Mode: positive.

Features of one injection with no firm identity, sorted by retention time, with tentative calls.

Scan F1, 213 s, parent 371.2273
371.2302 5 C16H35O9+ precursor
354.1612 4
354.1177 5
353.1212 5
336.1477 4
336.1118 6
335.1506 4
335.1133 6
318.1395 3
317.1385 3
308.1173 3
307.1182 3
290.1069 3
289.1430 3
289.1068 6
261.1123 4
243.1012 3
177.1120 13 C8H17O4+
133.0857 57 C6H13O3+
109.0647 3
89.0596 100 C4H9O2+
87.0440 4 C4H7O2+
Call: Tentatively Octaethylene glycol, OCCOCCOCCOCCOCCOCCOCCOCCO (C16H34O9, [M+H]+). Estimated probability 0.65.
Structure candidates for C16H34O9 [M+H]+, most likely first: Octaethylene glycol, OCCOCCOCCOCCOCCOCCOCCOCCO 65%; none of these 35%

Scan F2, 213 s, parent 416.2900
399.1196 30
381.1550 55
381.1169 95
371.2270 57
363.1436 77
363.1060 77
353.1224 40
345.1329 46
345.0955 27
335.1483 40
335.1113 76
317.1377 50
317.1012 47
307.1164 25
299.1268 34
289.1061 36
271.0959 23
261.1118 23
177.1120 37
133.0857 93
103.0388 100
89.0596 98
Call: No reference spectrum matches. Formula: undetermined. Fragments with one fitting formula: 133.0857 C6H13O3+, 103.0388 C4H7O3+, 89.0596 C4H9O2+. Commonly read as 133.0857 (polyethylene glycol unit), 89.0596 (polyethylene glycol unit), though other structures fit.

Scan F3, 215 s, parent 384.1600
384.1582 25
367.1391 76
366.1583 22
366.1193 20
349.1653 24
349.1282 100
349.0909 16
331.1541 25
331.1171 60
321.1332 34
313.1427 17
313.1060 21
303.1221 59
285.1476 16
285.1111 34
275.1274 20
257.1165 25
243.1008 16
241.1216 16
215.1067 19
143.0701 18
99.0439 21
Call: Likely metal adduct ion. Estimated probability 0.69.

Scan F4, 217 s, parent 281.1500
281.1484 100 C14H21N2O4+ precursor
264.1222 13 C14H18NO4+ (NH3 lost)
263.1369 15
263.0999 5
253.1543 9 C13H21N2O3+ (CO lost)
249.1231 8 C13H17N2O3+ (CH4O lost)
236.1277 10 C13H18NO3+ (CH3NO lost)
235.1467 6
218.1169 6 C13H16NO2+ (CH5NO2 lost)
217.1200 6
217.0836 5
208.1328 10 C12H18NO2+ (C2H3NO2 lost)
190.1222 5 C12H16NO+ (C2H5NO3 lost)
189.0900 5 C12H13O2+ (C2H8N2O2 lost)
175.1114 5 C12H15O+
161.0958 5 C11H13O+
145.1009 5 C11H13+
124.0755 15 C7H10NO+
122.0597 6 C7H8NO+
96.0806 6 C6H10N+
93.0697 6 C7H9+
87.0438 5 C4H7O2+
Call: Ion formula C14H21N2O4+; adduct and structure open. Estimated probability 0.91.

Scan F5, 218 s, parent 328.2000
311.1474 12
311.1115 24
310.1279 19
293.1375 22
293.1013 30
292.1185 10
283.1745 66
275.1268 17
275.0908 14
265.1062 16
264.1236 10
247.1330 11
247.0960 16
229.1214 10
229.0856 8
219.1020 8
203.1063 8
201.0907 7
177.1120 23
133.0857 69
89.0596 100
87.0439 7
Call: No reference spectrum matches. Formula: undetermined. Fragments with one fitting formula: 133.0857 C6H13O3+, 89.0596 C4H9O2+, 87.0439 C4H7O2+. Commonly read as 133.0857 (polyethylene glycol unit), 89.0596 (polyethylene glycol unit), though other structures fit.

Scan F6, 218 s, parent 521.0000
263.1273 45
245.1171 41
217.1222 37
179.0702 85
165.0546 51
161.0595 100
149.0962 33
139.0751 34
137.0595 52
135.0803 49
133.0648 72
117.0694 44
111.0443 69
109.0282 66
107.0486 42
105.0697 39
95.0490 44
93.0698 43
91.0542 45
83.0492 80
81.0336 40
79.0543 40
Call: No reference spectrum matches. Formula: undetermined. Fragments with one fitting formula: 149.0962 C10H13O+, 135.0803 C9H11O+, 117.0694 C9H9+, 111.0443 C6H7O2+, 109.0282 C6H5O2+, 105.0697 C8H9+, 95.0490 C6H7O+, 93.0698 C7H9+, 91.0542 C7H7+, 83.0492 C5H7O+, 81.0336 C5H5O+, 79.0543 C6H7+. Commonly read as 91.0542 (benzyl or tropylium), though other structures fit.

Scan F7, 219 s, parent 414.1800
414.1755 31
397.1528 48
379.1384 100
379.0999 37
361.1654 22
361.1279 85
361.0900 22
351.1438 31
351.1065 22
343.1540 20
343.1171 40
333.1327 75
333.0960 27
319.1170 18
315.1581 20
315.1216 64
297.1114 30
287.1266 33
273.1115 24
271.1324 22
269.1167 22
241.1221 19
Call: Likely metal adduct ion. Estimated probability 0.75.

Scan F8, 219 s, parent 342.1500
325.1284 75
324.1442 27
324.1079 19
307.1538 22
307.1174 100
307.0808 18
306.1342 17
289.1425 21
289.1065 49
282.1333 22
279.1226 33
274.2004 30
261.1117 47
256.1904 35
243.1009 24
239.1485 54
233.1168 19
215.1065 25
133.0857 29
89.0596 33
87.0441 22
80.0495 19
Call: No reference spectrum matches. Formula: undetermined. Fragments with one fitting formula: 133.0857 C6H13O3+, 89.0596 C4H9O2+, 87.0441 C4H7O2+, 80.0495 C5H6N+. Commonly read as 133.0857 (polyethylene glycol unit), 89.0596 (polyethylene glycol unit), though other structures fit.

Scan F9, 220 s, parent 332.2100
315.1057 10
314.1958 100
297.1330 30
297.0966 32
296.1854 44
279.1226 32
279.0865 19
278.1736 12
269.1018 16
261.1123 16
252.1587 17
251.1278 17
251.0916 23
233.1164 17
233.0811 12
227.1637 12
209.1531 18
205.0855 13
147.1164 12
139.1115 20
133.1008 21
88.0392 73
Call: Reads as calcium adduct ion (CaC16H33N2ONa+). Estimated probability 0.55.

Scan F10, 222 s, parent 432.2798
415.2529 18 C18H39O10+ (NH3 lost)
397.1487 4
379.1378 4
361.1273 3
351.1438 3
333.1325 3
221.1377 3
177.1118 21 C8H17O4+ (*CCOCCOCCOCCO)
133.0857 68 C6H13O3+ (*CCOCCOCCO)
89.0596 100 C4H9O2+ (*CCOCCO)
87.0440 6 C4H7O2+
Call: [M+NH4]+ of C18H38O10, probably Nonaethylene glycol, OCCOCCOCCOCCOCCOCCOCCOCCOCCO. Class: Organooxygen compounds. Estimated probability 0.87.
Structure candidates for C18H38O10 [M+NH4]+, most likely first: Nonaethylene glycol, OCCOCCOCCOCCOCCOCCOCCOCCOCCO 87%; none of these 13%

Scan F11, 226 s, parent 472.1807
455.1552 39 C21H27O11+ (NH3 lost)
437.1423 99 C21H25O10+ (H2O + NH3 lost)
419.1750 40
419.1263 100
409.1498 37 C20H25O9+ (CH5NO2 lost)
401.1675 42 C18H27NO9+•
401.1151 42
391.1380 79 C20H23O8+ (CH7NO3 lost)
383.1519 27
377.1212 28 C19H21O8+ (C2H9NO3 lost)
373.1658 36
373.1273 93 C20H21O7+ (CH9NO4 lost)
359.1118 23 C19H19O7+
355.1536 33
355.1166 42 C20H19O6+
345.1331 41 C19H21O6+
331.1167 31 C18H19O6+
327.1217 41 C19H19O5+
299.1273 33 C18H19O4+
285.1114 32
283.1326 24 C18H19O3+
111.0439 26 C6H7O2+
Call: Ion formula C21H30NO11+; adduct and structure open. Estimated probability 1.00.

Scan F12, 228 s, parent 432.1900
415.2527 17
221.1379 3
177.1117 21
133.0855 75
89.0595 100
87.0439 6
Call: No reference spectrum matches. Formula: undetermined. Fragments with one fitting formula: 133.0855 C6H13O3+, 89.0595 C4H9O2+, 87.0439 C4H7O2+. Commonly read as 133.0855 (polyethylene glycol unit), 89.0595 (polyethylene glycol unit), though other structures fit.

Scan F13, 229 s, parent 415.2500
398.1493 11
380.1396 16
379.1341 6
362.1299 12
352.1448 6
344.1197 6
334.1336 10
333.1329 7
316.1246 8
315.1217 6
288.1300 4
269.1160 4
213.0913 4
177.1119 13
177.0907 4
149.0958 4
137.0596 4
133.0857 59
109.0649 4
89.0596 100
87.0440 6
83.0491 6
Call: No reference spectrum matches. Candidate ion formulas, none certain: C22H39O5S+ 0.10. Fragments with one fitting formula: 133.0857 C6H13O3+, 89.0596 C4H9O2+, 87.0440 C4H7O2+, 83.0491 C5H7O+. Commonly read as 133.0857 (polyethylene glycol unit), 89.0596 (polyethylene glycol unit), though other structures fit.

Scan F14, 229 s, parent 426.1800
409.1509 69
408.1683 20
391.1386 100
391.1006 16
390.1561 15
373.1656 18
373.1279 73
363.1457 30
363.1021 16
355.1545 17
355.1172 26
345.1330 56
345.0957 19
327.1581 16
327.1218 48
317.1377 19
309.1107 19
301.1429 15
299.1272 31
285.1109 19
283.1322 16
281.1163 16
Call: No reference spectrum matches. Formula: undetermined. Neutral losses: H2O to 408.1683.

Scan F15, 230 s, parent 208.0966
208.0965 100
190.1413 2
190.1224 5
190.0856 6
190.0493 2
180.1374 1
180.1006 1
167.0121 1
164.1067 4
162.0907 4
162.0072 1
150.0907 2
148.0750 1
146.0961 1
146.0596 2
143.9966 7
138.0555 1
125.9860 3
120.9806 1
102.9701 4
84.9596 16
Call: Tentative composition C11H14NO3+. A better scan would help confirm this.

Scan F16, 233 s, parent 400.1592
383.1721 16
383.1353 49
365.1615 47
365.1244 100
347.1504 48
347.1134 62 C18H19O7+ (2 H2O + NH3 lost)
337.1293 47
329.1393 31
329.1021 23 C18H17O6+ (H9NO3 lost)
319.1548 33
319.1182 64 C17H19O6+ (CH7NO3 lost)
301.1436 36
301.1076 42 C17H17O5+ (CH9NO4 lost)
291.1235 20
283.1331 18
275.1284 16 C16H19O4+
273.1128 32 C16H17O4+
257.1179 19
255.1007 18 C16H15O3+
245.1165 19 C15H17O3+
231.1012 16 C14H15O3+
229.1211 17 C15H17O2+
Call: Ion C18H26NO9+, likely [M+NH4]+ of C18H22O9; structure open. Estimated probability 0.99.

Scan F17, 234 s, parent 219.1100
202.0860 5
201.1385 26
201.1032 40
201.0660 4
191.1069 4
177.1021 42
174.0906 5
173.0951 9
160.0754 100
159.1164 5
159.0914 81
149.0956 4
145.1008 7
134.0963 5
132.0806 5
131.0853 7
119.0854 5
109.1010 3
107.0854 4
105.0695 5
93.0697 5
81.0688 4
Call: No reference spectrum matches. Formula: undetermined. Fragments with one fitting formula: 134.0963 C9H12N+, 105.0695 C8H9+.

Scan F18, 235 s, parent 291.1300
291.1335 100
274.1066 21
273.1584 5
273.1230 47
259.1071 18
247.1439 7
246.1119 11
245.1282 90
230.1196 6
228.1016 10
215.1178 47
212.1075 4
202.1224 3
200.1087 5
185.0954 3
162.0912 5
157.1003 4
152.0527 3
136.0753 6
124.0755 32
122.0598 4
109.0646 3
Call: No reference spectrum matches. Formula: undetermined. Fragments with one fitting formula: 136.0753 C8H10NO+, 124.0755 C7H10NO+.

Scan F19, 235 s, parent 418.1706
401.1376 21
383.1308 100
365.1593 42
365.1213 94 C18H21O8+ (2 H2O + NH3 lost)
355.1368 33 C17H23O8+ (CH5NO2 lost)
347.1483 36
347.1109 50 C18H19O7+ (H9NO3 lost)
337.1265 88 C17H21O7+ (CH7NO3 lost)
323.1105 20
319.1528 26
319.1162 72 C17H19O6+ (CH9NO4 lost)
305.0999 22
301.1414 32
301.1054 33 C17H17O5+
291.1210 38 C16H19O5+
277.1057 27 C15H17O5+
275.1267 22 C16H19O4+
273.1107 39 C16H17O4+
259.0962 23 C15H15O4+
245.1165 23 C15H17O3+
231.1016 22
229.1214 20 C15H17O2+
Call: Ion C18H28NO10+, likely [M+NH4]+ of C18H24O10; structure open. Estimated probability 0.91.

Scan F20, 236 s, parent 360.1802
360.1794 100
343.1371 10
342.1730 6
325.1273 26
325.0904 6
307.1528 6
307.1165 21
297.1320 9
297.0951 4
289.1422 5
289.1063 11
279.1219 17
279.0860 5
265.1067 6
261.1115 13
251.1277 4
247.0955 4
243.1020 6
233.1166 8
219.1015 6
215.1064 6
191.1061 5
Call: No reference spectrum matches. Formula: undetermined.

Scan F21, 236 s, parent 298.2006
298.2022 100 C16H28NO4+ precursor
281.1401 12
281.1025 9
280.1913 9 C16H26NO3+ (H2O lost)
280.1552 11
280.1195 17
263.1284 12
263.0920 7
262.1090 6
252.1239 7
245.1167 6
234.1118 8
217.1218 6 C14H17O2+ (C2H11NO2 lost)
215.1275 10 C11H19O4+ (C5H9N lost)
198.1121 6 C10H16NO3+
197.1168 71 C11H17O3+
179.1063 13 C11H15O2+
127.0751 13 C7H11O2+
123.0802 26 C8H11O+
109.0646 11 C7H9O+
85.0647 14 C5H9O+
84.0807 11 C5H10N+
Call: Tentative composition C16H28NO4+. Estimated probability 0.68.

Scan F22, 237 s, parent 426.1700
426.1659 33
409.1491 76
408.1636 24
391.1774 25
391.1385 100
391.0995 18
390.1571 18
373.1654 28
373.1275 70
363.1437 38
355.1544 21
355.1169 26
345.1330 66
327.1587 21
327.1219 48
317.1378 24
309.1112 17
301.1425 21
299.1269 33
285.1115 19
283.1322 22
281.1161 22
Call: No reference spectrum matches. Formula: undetermined.
